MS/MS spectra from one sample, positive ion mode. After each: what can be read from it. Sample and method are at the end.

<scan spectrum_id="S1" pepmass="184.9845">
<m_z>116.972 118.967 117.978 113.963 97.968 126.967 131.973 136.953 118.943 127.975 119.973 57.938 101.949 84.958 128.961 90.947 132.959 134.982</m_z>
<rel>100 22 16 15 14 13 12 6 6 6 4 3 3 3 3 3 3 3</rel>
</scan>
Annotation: Likely inorganic or metal-containing ion. Retention 12.2 min.

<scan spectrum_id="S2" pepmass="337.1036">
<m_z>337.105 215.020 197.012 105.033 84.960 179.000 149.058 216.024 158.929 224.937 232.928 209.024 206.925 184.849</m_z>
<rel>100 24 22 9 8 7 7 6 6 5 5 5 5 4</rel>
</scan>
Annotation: Best ion formula, uncertain: C18H18NaO5+. This scan alone may not settle the call. Retention 12.3 min.

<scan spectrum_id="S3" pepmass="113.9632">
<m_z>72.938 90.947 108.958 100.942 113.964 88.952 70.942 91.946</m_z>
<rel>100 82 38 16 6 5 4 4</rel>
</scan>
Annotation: Likely inorganic or metal-containing ion. Retention 12.4 min.

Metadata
Source: Homo sapiens
Instrument: maXis
Preparation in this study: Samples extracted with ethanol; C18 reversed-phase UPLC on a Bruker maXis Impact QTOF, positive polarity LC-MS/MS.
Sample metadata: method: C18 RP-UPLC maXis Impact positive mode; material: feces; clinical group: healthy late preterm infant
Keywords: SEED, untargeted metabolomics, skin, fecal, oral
